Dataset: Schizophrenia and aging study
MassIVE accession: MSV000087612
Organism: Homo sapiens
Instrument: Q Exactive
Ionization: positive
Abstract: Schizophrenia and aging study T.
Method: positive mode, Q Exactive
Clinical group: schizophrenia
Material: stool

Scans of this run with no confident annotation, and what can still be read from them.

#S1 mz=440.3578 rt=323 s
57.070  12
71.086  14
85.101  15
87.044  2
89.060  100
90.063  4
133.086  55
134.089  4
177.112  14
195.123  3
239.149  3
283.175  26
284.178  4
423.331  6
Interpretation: [M+NH4]+ of C22H46O7; a weak lead is CCCCCCCCCCOCCOCCOCCOCCOCCOCCO or something close to it. Class: Organooxygen compounds. Estimated probability 0.63.
Ranked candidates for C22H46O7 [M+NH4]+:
- CCCCCCCCCCOCCOCCOCCOCCOCCOCCO, p=63%
- CC(C)CCCCCCCOCCOCCOCCOCCOCCOCCO, p=6%
- not listed, p=31%
Peaks:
- m/z 57.070 C4H9+
- m/z 71.086 C5H11+
- m/z 85.101 C6H13+
- m/z 89.060 C4H9O2+
- m/z 133.086 C6H13O3+
- m/z 177.112 C8H17O4+
- m/z 283.175 C12H27O7+ loss of C10H23N
- m/z 423.331 C22H47O7+ loss of NH3

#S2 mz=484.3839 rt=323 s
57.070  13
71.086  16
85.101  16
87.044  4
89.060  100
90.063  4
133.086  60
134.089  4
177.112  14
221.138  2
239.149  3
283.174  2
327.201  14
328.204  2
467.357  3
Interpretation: [M+NH4]+ of C24H50O8; a weak lead is CCCCCCCCCCOCCOCCOCCOCCOCCOCCOCCO or something close to it. Class: Organooxygen compounds. Estimated probability 0.68.
Ranked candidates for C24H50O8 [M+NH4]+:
- CCCCCCCCCCOCCOCCOCCOCCOCCOCCOCCO, p=68%
- not listed, p=32%
Peaks:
- m/z 57.070 C4H9+
- m/z 71.086 C5H11+
- m/z 85.101 C6H13+
- m/z 87.044 C4H7O2+
- m/z 89.060 C4H9O2+
- m/z 133.086 C6H13O3+
- m/z 177.112 C8H17O4+
- m/z 327.201 C14H31O8+ loss of C10H23N

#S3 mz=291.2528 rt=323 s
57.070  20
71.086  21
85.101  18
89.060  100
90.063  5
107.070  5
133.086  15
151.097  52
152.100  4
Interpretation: [M+H]+ of C16H34O4; a weak lead is 2-[2-(2-decoxyethoxy)ethoxy]ethanol, CCCCCCCCCCOCCOCCOCCO or something close to it. Class: Organooxygen compounds. Estimated probability 0.53.
Ranked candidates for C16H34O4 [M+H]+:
- 2-[2-(2-decoxyethoxy)ethoxy]ethanol, CCCCCCCCCCOCCOCCOCCO, p=53%
- 2-[2-(2-decan-2-yloxyethoxy)ethoxy]ethanol, CCCCCCCCC(C)OCCOCCOCCO, p=4%
- not listed, p=43%
Peaks:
- m/z 57.070 C4H9+
- m/z 71.086 C5H11+
- m/z 85.101 C6H13+
- m/z 107.070 C4H11O3+ loss of C12H24O
- m/z 151.097 C6H15O4+ loss of C10H20

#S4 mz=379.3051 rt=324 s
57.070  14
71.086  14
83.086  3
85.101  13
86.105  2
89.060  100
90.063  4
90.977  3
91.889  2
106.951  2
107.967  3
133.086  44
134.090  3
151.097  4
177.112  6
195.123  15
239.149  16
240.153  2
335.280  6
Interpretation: [M+H]+ of C20H42O6; a weak lead is 2-[2-[2-[2-(2-decoxyethoxy)ethoxy]ethoxy]ethoxy]ethanol, CCCCCCCCCCOCCOCCOCCOCCOCCO or something close to it. Class: Organooxygen compounds. Estimated probability 0.61.
Ranked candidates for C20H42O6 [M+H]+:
- 2-[2-[2-[2-(2-decoxyethoxy)ethoxy]ethoxy]ethoxy]ethanol, CCCCCCCCCCOCCOCCOCCOCCOCCO, p=61%
- CCCCCCC(C)CCOCCOCCOCCOCCOCCO, p=3%
- not listed, p=36%
Peaks:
- m/z 57.070 C4H9+
- m/z 71.086 C5H11+
- m/z 85.101 C6H13+
- m/z 89.060 C4H9O2+
- m/z 133.086 C6H13O3+
- m/z 177.112 C8H17O4+
- m/z 195.123 C8H19O5+ loss of C12H24O
- m/z 239.149 C10H23O6+ loss of C10H20
- m/z 335.280 C18H39O5+ loss of C2H4O

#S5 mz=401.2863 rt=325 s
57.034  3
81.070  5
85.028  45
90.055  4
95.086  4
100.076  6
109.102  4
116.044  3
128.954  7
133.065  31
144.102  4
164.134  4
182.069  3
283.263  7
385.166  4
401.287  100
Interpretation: [M+Na]+ of C20H42O6; a weak lead is 2-[2-[2-[2-(2-decoxyethoxy)ethoxy]ethoxy]ethoxy]ethanol, CCCCCCCCCCOCCOCCOCCOCCOCCO or something close to it. Class: Organooxygen compounds. This ion alone may not settle the call. Estimated probability 0.54.
Peaks:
- m/z 57.034 C3H5O+
- m/z 81.070 C6H9+
- m/z 85.028 C4H5O2+
- m/z 95.086 C7H11+
- m/z 109.102 C8H13+
- m/z 133.065 C9H9O+
- m/z 283.263 C18H35O2+ loss of C2H7NaO4
- m/z 401.287 C20H42NaO6+ (precursor)

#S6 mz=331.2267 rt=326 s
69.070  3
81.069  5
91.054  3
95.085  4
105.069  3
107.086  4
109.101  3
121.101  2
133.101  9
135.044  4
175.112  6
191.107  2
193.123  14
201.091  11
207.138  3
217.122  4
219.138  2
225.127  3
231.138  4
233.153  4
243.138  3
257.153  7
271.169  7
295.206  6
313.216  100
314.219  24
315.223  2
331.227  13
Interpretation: [M+H]+ of C21H30O3; a weak lead is 11-Hydroxy-THC, CCCCCc1cc(O)c2c(c1)OC(C)(C)C1CCC(CO)=CC21 or something close to it. Estimated probability 0.69.
Ranked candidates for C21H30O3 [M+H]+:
- 11-Hydroxy-THC, CCCCCc1cc(O)c2c(c1)OC(C)(C)C1CCC(CO)=CC21, p=37%
- 7-Hydroxycannabidiol, C=C(C)C1CCC(CO)=CC1c1c(O)cc(CCCCC)cc1O, p=18%
- 8-Hydroxy-delta-9-THC, CCCCCc1cc(O)c2c(c1)OC(C)(C)C1CC(O)C(C)=CC21, p=11%
- 6beta-hydroxycannabidiol, C=C(C)C1CC(O)C(C)=CC1c1c(O)cc(CCCCC)cc1O, p=9%
- CCCCCc1cc(O)c2c(c1)OC(C)(C)C1CC=C(C)C(O)C21, p=4%
- not listed, p=21%
Peaks:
- m/z 81.069 C6H9+
- m/z 133.101 C10H13+ loss of C11H18O3
- m/z 175.112 C12H15O+ loss of C9H16O2
- m/z 193.123 C12H17O2+ loss of C9H14O
- m/z 201.091 C13H13O2+ loss of C8H18O
- m/z 217.122 C14H17O2+ loss of C7H14O
- m/z 233.153 C15H21O2+ loss of C6H10O
- m/z 257.153 C17H21O2+ loss of C4H10O
- m/z 271.169 C18H23O2+ loss of C3H8O
- m/z 295.206 C21H27O+ loss of 2 H2O
- m/z 313.216 C21H29O2+ loss of H2O
- m/z 331.227 C21H31O3+ (precursor)

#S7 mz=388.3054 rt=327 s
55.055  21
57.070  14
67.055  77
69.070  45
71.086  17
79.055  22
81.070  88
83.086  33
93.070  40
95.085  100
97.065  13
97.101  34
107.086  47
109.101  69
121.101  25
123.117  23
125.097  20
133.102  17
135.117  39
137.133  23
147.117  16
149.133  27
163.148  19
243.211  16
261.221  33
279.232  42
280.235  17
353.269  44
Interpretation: C21H42NO5+; most likely C21H38O5 as [M+NH4]+. No structure assigned. Estimated probability 0.98.
Peaks:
- m/z 55.055 C4H7+
- m/z 57.070 C4H9+
- m/z 67.055 C5H7+
- m/z 69.070 C5H9+
- m/z 71.086 C5H11+
- m/z 79.055 C6H7+
- m/z 81.070 C6H9+
- m/z 83.086 C6H11+
- m/z 93.070 C7H9+
- m/z 95.085 C7H11+
- m/z 97.065 C6H9O+
- m/z 97.101 C7H13+
- m/z 107.086 C8H11+
- m/z 109.101 C8H13+
- m/z 121.101 C9H13+
- m/z 123.117 C9H15+
- m/z 125.097 C8H13O+
- m/z 133.102 C10H13+
- m/z 135.117 C10H15+
- m/z 137.133 C10H17+
- m/z 147.117 C11H15+
- m/z 149.133 C11H17+
- m/z 163.148 C12H19+
- m/z 243.211 C18H27+ loss of C3H15NO5
- m/z 261.221 C18H29O+ loss of C3H13NO4
- m/z 279.232 C18H31O2+ loss of C3H11NO3
- m/z 353.269 C21H37O4+ loss of H2O + NH3

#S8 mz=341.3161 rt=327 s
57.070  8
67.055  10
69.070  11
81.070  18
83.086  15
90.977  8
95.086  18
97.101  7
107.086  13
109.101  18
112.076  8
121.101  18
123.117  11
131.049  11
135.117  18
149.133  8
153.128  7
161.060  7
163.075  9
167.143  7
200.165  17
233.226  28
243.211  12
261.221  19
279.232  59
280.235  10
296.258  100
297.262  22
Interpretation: Ion formula probably C20H41N2O2+. A better scan would help confirm this. Estimated probability 0.70.
Ranked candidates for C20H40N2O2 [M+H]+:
- CC(C)CCC(CC(=O)NCCCN(C)C)C1CCOC(C)(C)C1, p=27%
- CC(C)CCC1(CC(=O)NCCCN(C)C)CCOC(C(C)C)C1, p=3%
- not listed, p=70%
Peaks:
- m/z 57.070 C4H9+
- m/z 67.055 C5H7+
- m/z 69.070 C5H9+
- m/z 81.070 C6H9+
- m/z 83.086 C6H11+
- m/z 95.086 C7H11+
- m/z 97.101 C7H13+
- m/z 107.086 C8H11+
- m/z 109.101 C8H13+
- m/z 112.076 C6H10NO+
- m/z 121.101 C9H13+
- m/z 123.117 C9H15+
- m/z 135.117 C10H15+
- m/z 149.133 C11H17+ loss of C9H24N2O2
- m/z 153.128 C10H17O+ loss of C10H24N2O
- m/z 167.143 C11H19O+ loss of C9H22N2O
- m/z 200.165 C11H22NO2+ loss of C9H19N
- m/z 233.226 C17H29+ loss of C3H12N2O2
- m/z 296.258 C18H34NO2+ loss of C2H7N
